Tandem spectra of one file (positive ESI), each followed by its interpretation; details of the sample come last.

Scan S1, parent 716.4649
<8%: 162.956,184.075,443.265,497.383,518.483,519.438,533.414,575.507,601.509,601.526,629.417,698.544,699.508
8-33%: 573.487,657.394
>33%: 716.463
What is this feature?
Best ion formula, uncertain: C39H68NNaO7P+. It comes off at 5.4 min.

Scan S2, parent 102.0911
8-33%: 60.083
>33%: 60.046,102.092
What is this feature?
Best ion formula, uncertain: C5H12NO+. It comes off at 5.3 min.

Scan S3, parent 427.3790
<8%: 71.084,93.072,105.073,121.105,149.096 [C10H13O+],203.129,363.331,383.178,410.374
8-33%: 59.063,139.108,297.239,410.396,410.409
>33%: 185.117 [C10H17O3+],315.253 [C18H35O4+],427.378 [precursor]
What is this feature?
Likely formula C26H50O4 ([M+H]+, ion C26H51O4+). A better scan would help confirm this. It comes off at 5.5 min.

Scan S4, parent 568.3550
<8%: 327.081
8-33%: 383.140 [C22H24O4P+],568.357 [precursor]
>33%: 439.205 [C26H32O4P+],495.266 [C30H40O4P+ (C4H11N lost)],551.330 [C34H48O4P+ (NH3 lost)]
Which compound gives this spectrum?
Likely formula C34H47O4P ([M+NH4]+, ion C34H51NO4P+). It comes off at 5.7 min.
Candidates for C34H47O4P [M+NH4]+, with the chance of each: bis(2,4-ditert-butylphenyl) phenyl phosphate, CC(C)(C)c1ccc(OP(=O)(Oc2ccccc2)Oc2ccc(C(C)(C)C)cc2C(C)(C)C)c(C(C)(C)C)c1, p=22%; CC(C)(C)c1ccc(OP(=O)(Oc2ccc(C(C)(C)C)cc2)Oc2ccc(C(C)(C)C)cc2C(C)(C)C)cc1 (in silico), p=12%; not listed, p=66%

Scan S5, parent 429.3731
<8%: 57.071,71.091,149.094,163.110,175.111 [C12H15O+],177.094,187.122,191.105 [C12H15O2+],205.121 [C13H17O2+],219.138 [C14H19O2+],229.163,247.176,275.203,289.214 [C19H29O2+],303.232 [C20H31O2+],317.240,359.288,401.329,401.347,411.366
8-33%: 165.090 [C10H13O2+]
>33%: 429.373 [precursor]
Which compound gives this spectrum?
Ion formula C29H49O2+; adduct and structure open. A better scan would help confirm this. It comes off at 5.5 min.
Candidates for C29H48O2 [M+H]+, with the chance of each: Cc1c(C)c2c(c(C)c1O)C=CC(C)(CCCC(C)CCCC(C)CCCC(C)C)O2, p=24%; C=C(C)C(CCC(C)CCCC(C)C)CCC1(C)CCc2c(C)c(O)c(C)c(C)c2O1, p=4%; not listed, p=72%

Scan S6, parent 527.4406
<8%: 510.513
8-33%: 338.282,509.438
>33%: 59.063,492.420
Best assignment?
Ion formula C30H59N2O5+; adduct and structure open. Another ion of the same compound would help confirm this. It comes off at 5.8 min.

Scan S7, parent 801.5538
<8%: 203.142,728.465 [C44H62N3O6+ (C4H11N lost)]
>33%: 219.173 [C15H23O+],784.526 [C48H70N3O6+ (NH3 lost)],801.551 [precursor]
What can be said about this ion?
Tentatively Irganox 3114, CC(C)(C)c1cc(Cn2c(=O)n(Cc3cc(C(C)(C)C)c(O)c(C(C)(C)C)c3)c(=O)n(Cc3cc(C(C)(C)C)c(O)c(C(C)(C)C)c3)c2=O)cc(C(C)(C)C)c1O (C48H69N3O6, [M+NH4]+). Class: Benzene and substituted derivatives. It comes off at 5.6 min.
Candidates for C48H69N3O6 [M+NH4]+, with the chance of each: Irganox 3114, CC(C)(C)c1cc(Cn2c(=O)n(Cc3cc(C(C)(C)C)c(O)c(C(C)(C)C)c3)c(=O)n(Cc3cc(C(C)(C)C)c(O)c(C(C)(C)C)c3)c2=O)cc(C(C)(C)C)c1O, p=66%; not listed, p=34%

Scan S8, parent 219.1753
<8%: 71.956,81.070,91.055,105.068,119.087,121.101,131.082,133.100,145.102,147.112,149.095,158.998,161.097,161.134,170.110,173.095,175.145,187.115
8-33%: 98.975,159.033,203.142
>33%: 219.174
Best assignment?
Ion formula C15H23O+; adduct and structure open. It comes off at 5.5 min.

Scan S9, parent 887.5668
<8%: 627.590,740.467,807.669,827.536
8-33%: 341.301,702.552,827.491
>33%: 627.537 [C41H71O4+],789.643,887.568 [precursor]
What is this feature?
Tentatively the lipid PI 38:4 (C47H83O13P, [M+H]+). It comes off at 5.9 min.

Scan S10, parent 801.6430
<8%: 393.290,503.296,504.294,540.483,618.449 [C33H65NO7P+],618.495,664.466,723.522,723.558 [C42H78NO6P+•],724.540,728.476,739.500,741.491,741.549,742.454,783.680,784.531,792.470,798.995
8-33%: 184.073 [C5H15NO4P+],219.175 [C15H23O+]
>33%: 801.651 [precursor]
What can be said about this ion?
Best ion formula, uncertain: C45H90N2O7P+. A better scan would help confirm this. It comes off at 5.4 min.

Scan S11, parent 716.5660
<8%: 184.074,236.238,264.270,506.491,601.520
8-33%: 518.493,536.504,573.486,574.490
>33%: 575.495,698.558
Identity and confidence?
Ion formula C40H78NO9+; adduct and structure open. It comes off at 6.0 min.

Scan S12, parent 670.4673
<8%: 385.297,519.367 [C31H51O6+],533.362
8-33%: 119.086 [C9H11+]
>33%: 653.443 [C40H61O7+ (NH3 lost)],670.470 [precursor]
Which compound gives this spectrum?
Likely formula C40H60O7 ([M+NH4]+, ion C40H64NO7+). It comes off at 5.4 min.
Candidates for C40H60O7 [M+NH4]+, with the chance of each: CCCCCCCCCCCCCCCCCC(=O)OCC(O)C1OC(c2ccc(C)cc2)OC2COC(c3ccc(C)cc3)OC21, p=30%; CCCCCCCCCCCCCCCCCC(=O)OCC(O)C1OC(c2ccc(C)c(C)c2)OC2COC(c3ccccc3)OC21 (in silico), p=3%; CCCCCCCCCCCCCCCC(=O)OCC(O)C1OC(c2ccc(CC)cc2)OC2COC(c3ccc(CC)cc3)OC21 (in silico), p=3%; not listed, p=64%

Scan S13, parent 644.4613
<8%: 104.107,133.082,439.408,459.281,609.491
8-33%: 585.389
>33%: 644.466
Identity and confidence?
Precursor loses C3H9N to 585.389. Fragments with one fitting formula: 104.107 C5H14NO+. No confident formula. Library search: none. It comes off at 5.8 min.

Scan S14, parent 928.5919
8-33%: 911.558 [C49H84O13P+ (NH3 lost)]
>33%: 651.535,928.592 [precursor]
Which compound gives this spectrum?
Tentatively the lipid PI 40:6 (C49H83O13P, [M+NH4]+). It comes off at 5.8 min.

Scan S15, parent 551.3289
8-33%: 327.080 [C18H16O4P+],383.143 [C22H24O4P+]
>33%: 439.204 [C26H32O4P+],495.266 [C30H40O4P+ (C4H8 lost)],551.329 [precursor]
What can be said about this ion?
Tentatively bis(2,4-ditert-butylphenyl) phenyl phosphate, CC(C)(C)c1ccc(OP(=O)(Oc2ccccc2)Oc2ccc(C(C)(C)C)cc2C(C)(C)C)c(C(C)(C)C)c1 (C34H47O4P, [M+H]+). Class: Organic phosphoric acids and derivatives. It comes off at 5.7 min.
Candidates for C34H47O4P [M+H]+, with the chance of each: bis(2,4-ditert-butylphenyl) phenyl phosphate, CC(C)(C)c1ccc(OP(=O)(Oc2ccccc2)Oc2ccc(C(C)(C)C)cc2C(C)(C)C)c(C(C)(C)C)c1, p=55%; not listed, p=45%

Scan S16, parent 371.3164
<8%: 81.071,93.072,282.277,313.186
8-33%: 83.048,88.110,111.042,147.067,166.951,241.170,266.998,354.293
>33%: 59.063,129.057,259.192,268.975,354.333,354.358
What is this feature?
Ion formula C22H43O4+; adduct and structure open. A better scan would help confirm this. It comes off at 5.5 min.

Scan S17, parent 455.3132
<8%: 301.142 [C16H22NaO4+],302.137,340.307,413.261,413.282
8-33%: 410.400
>33%: 414.274 [C24H39NaO4+•],455.313 [precursor]
What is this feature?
Likely formula C27H44O4 ([M+Na]+, ion C27H44NaO4+). Another ion of the same compound would help confirm this. It comes off at 5.2 min.

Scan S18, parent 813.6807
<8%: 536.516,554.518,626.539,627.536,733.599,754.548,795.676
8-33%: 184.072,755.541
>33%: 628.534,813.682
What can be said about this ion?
Best ion formula, uncertain: C47H94N2O6P+. A better scan would help confirm this. It comes off at 5.6 min.

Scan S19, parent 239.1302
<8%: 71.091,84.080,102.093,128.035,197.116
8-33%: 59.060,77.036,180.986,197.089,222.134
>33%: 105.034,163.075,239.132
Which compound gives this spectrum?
Fragments with one fitting formula: 84.080 C5H10N+, 59.060 C2H7N2+. No confident formula. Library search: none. It comes off at 5.2 min.

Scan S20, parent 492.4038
<8%: 141.161,149.022 [C8H5O3+],211.133 [C12H19O3+],363.172,391.287,411.084,429.369 [C29H49O2+ (CH5NO2 lost)]
8-33%: 289.181,447.343 [C28H47O4+ (C2H7N lost)],447.364
>33%: 102.128 [C6H16N+],492.407 [precursor]
Which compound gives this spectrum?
Best ion formula, uncertain: C30H54NO4+. It comes off at 5.5 min.

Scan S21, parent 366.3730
<8%: 331.337 [C24H43+ (H2O + NH3 lost)]
8-33%: 349.349
>33%: 88.113 [C5H14N+],366.373 [precursor]
Best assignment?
Tentatively N-pentylnonadec-9-enamide, CCCCCCCCCC=CCCCCCCCC(=O)NCCCCC or a related isomer (C24H47NO, [M+H]+). It comes off at 5.4 min.
Candidates for C24H47NO [M+H]+, with the chance of each: N-pentylnonadec-9-enamide, CCCCCCCCCC=CCCCCCCCC(=O)NCCCCC, p=16%; not listed, p=84%

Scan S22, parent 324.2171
<8%: 115.074,279.094,289.175,307.217
8-33%: 205.084
>33%: 149.022 [C8H5O3+],279.160 [C16H23O4+ (C2H7N lost)],324.217 [precursor]
Which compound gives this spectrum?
Best ion formula, uncertain: C18H30NO4+. A better scan would help confirm this. It comes off at 5.4 min.

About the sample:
Organism or sample type: Mus musculus
Strain: C57BL/6
Time: 16 weeks of age
Treatment: high-fat diet plus streptozotocin
Material: sciatic nerve
Title: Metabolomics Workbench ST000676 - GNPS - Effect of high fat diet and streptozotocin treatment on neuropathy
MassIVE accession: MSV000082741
